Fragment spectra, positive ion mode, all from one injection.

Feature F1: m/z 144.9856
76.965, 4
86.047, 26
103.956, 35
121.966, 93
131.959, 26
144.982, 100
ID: Tentative composition C5H2N2NaS+. This scan alone may not settle the call. Much of the strong signal is not assigned to this ion. RT = 8.7 min

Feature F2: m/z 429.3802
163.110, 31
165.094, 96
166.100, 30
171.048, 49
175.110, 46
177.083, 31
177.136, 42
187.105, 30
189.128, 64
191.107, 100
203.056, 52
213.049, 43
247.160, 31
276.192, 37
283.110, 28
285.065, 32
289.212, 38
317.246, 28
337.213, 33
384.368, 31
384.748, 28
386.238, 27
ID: Tentative composition C29H49O2+. This scan alone may not settle the call. RT = 8.7 min

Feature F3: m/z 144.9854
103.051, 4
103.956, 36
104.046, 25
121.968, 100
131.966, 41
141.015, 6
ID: Tentative composition C5H2N2NaS+. This scan alone may not settle the call. Much of the strong signal is not assigned to this ion. RT = 8.8 min

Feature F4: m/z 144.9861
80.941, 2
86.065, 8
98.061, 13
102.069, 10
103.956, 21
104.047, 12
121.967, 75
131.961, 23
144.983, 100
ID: Likely inorganic or metal-containing ion. This scan alone may not settle the call. RT = 8.8 min

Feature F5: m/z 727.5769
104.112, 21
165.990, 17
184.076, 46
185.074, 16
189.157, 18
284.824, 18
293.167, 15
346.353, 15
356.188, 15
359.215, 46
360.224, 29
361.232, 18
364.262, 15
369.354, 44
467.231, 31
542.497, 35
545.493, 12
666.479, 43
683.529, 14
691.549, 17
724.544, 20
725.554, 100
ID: Tentative composition C41H80N2O6P+. This spectrum alone may not be enough to confirm it. RT = 8.8 min.
Peak assignments: 165.990: C3H5NO5P+; 369.354: C27H45+; 542.497: C36H64NO2+; 691.549: C41H76N2O4P+

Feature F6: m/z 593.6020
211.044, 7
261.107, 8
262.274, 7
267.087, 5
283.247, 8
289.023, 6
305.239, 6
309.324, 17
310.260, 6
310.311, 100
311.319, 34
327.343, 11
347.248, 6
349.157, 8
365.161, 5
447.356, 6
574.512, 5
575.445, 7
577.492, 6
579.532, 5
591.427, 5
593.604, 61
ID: Tentative composition C38H77N2O2+. RT = 8.8 min.
Structure candidates for C38H76N2O2 [M+H]+, most likely first: 44% CCCCCCCCCCCCCCCCCC(=O)NCCNC(=O)CCCCCCCCCCCCCCCCC; 4% CC(C)CCCCCCCCCCCCCCC(=O)NCCNC(=O)CCCCCCCCCCCCCCC(C)C; 52% none of these
Peak assignments: 310.311: C20H40NO+; 593.604: precursor

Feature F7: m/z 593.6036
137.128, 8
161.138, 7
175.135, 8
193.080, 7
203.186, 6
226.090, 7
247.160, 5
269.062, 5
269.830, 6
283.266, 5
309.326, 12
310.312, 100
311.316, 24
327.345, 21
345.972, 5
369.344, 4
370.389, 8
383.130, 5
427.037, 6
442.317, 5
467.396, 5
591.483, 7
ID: Tentative composition C38H77N2O2+. This scan alone may not settle the call. RT = 8.8 min.
Structure candidates for C38H76N2O2 [M+H]+, most likely first: 24% CCCCCCCCCCCCCCCCCC(=O)NCCNC(=O)CCCCCCCCCCCCCCCCC; 9% CC(C)CCCCCCCCCCCCCCC(=O)NCCNC(=O)CCCCCCCCCCCCCCC(C)C; 67% none of these
Peak assignments: 283.266: C18H35O2+; 309.326: C20H41N2+; 310.312: C20H40NO+

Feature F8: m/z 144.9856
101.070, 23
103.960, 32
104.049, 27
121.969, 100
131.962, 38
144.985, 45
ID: Tentative composition C5H2N2NaS+. This scan alone may not settle the call. Much of the strong signal is not assigned to this ion. RT = 8.8 min

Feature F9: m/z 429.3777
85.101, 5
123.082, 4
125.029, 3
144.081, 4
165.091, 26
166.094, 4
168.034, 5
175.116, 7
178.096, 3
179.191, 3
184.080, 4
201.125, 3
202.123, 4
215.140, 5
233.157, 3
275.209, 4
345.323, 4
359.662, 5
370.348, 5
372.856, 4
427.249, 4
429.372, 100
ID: Tentative composition C29H49O2+. This scan alone may not settle the call. RT = 8.9 min

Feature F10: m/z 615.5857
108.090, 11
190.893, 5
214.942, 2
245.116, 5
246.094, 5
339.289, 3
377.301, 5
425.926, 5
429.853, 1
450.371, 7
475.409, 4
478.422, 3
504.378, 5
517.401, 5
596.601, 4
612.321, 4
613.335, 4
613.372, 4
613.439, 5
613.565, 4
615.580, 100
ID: Tentative composition C38H76N2NaO2+. This ion alone may not settle the call. RT = 8.9 min

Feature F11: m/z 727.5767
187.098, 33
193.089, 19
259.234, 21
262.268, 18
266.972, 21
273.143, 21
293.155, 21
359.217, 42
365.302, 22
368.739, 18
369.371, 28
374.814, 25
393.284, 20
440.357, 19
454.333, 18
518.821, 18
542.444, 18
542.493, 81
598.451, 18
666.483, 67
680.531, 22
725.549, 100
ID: Tentative composition C41H80N2O6P+. This spectrum alone may not be enough to confirm it. RT = 8.9 min

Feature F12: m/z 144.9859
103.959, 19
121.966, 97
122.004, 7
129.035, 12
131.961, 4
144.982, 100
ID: Likely inorganic or metal-containing ion. This scan alone may not settle the call. RT = 8.9 min

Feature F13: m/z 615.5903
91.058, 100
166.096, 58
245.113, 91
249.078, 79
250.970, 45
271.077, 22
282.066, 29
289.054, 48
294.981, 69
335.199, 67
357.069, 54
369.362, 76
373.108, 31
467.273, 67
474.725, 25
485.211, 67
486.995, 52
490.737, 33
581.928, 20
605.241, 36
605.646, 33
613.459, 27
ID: Tentative composition C38H76N2NaO2+. This ion alone may not settle the call. RT = 8.9 min

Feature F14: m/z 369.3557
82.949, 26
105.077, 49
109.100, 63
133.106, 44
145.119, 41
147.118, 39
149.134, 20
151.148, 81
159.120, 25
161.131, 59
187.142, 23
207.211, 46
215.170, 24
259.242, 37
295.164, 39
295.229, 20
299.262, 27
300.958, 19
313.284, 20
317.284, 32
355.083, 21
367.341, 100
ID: Ranked ion formulas (unconfirmed): C27H45+, score 0.42. Fragments with one fitting formula: 149.134 C11H17+. RT = 9.0 min

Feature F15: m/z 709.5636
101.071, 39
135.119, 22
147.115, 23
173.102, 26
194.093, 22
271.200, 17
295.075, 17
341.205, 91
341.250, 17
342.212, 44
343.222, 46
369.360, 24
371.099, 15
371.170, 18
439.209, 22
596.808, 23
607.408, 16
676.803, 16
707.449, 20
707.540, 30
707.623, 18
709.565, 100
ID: Fragments with one fitting formula: 135.119 C10H15+, 101.071 C4H9N2O+. RT = 9.3 min

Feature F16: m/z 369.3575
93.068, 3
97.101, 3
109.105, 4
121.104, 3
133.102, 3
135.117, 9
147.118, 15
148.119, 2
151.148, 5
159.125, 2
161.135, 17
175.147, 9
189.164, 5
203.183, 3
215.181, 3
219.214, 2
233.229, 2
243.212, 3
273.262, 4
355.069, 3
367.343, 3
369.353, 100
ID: [M+H-H2O]+ of C27H46O; best candidate, uncertain: Cholesterol, CC(C)CCCC(C)C1CCC2C3CC=C4CC(O)CCC4(C)C3CCC12C. RT = 9.3 min.
Structure candidates for C27H46O [M+H-H2O]+, most likely first: 57% Cholesterol, CC(C)CCCC(C)C1CCC2C3CC=C4CC(O)CCC4(C)C3CCC12C; 43% none of these
Peak assignments: 97.101: C7H13+; 133.102: C10H13+; 135.117: C10H15+; 147.118: C11H15+; 151.148: C11H19+; 161.135: C12H17+; 175.147: C13H19+; 189.164: C14H21+; 215.181: C16H23+; 219.214: C16H27+; 233.229: C17H29+; 243.212: C18H27+; 369.353: precursor

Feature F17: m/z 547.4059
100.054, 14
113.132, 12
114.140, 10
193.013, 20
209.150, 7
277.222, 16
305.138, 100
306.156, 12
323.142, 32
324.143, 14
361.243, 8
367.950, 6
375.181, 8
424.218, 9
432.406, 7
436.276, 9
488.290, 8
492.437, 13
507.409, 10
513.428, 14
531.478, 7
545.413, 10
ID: Tentative composition C33H55O6+. RT = 9.3 min.
Structure candidates for C33H54O6 [M+H]+, most likely first: 40% trioctyl benzene-1,2,4-tricarboxylate, CCCCCCCCOC(=O)c1ccc(C(=O)OCCCCCCCC)c(C(=O)OCCCCCCCC)c1; 5% Tris(2-ethylhexyl)trimellitate, CCCCC(CC)COC(=O)c1ccc(C(=O)OCC(CC)CCCC)c(C(=O)OCC(CC)CCCC)c1; 55% none of these
Peak assignments: 113.132: C8H17+; 193.013: C9H5O5+; 305.138: C17H21O5+; 361.243: C22H33O4+

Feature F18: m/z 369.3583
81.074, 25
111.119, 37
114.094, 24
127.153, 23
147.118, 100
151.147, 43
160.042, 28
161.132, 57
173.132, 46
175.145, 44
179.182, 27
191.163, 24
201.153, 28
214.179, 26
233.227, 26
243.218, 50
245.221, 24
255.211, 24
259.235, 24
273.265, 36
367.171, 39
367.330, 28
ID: The ion is C27H45+. This scan alone may not settle the call. RT = 9.4 min

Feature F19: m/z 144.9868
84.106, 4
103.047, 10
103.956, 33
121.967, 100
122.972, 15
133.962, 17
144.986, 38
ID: Likely inorganic or metal-containing ion. This scan alone may not settle the call. RT = 9.4 min

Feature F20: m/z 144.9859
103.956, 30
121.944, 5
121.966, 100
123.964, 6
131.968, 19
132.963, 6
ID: Likely inorganic or metal-containing ion. This scan alone may not settle the call. RT = 9.5 min

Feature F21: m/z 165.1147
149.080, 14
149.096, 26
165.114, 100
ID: Ion C8H13N4+, likely [M+H]+ of C8H12N4; structure open. This scan alone may not settle the call. RT = 9.7 min.
Structure candidates for C8H12N4 [M+H]+, most likely first: 44% N'-(4,6-dimethylpyrimidin-2-yl)ethanimidamide, CC(N)=Nc1nc(C)cc(C)n1; 56% none of these

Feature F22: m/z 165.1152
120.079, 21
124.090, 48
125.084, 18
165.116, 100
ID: The ion is C8H13N4+. This scan alone may not settle the call. RT = 9.9 min

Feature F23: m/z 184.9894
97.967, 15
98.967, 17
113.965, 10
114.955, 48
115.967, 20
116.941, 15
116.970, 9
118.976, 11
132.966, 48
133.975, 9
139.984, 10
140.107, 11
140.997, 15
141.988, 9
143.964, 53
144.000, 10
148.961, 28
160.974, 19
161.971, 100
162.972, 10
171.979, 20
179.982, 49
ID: Likely inorganic or metal-containing ion. RT = 10.0 min

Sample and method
Organism: Homo sapiens
Mass spectrometer: maXis
Study design: Cultures of human cells and their media were analysed by LC-MS on a maXis instrument.
Preparation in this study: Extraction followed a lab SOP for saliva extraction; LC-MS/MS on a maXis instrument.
Method: maXis
Material: cell culture
Project: Human cell cultures
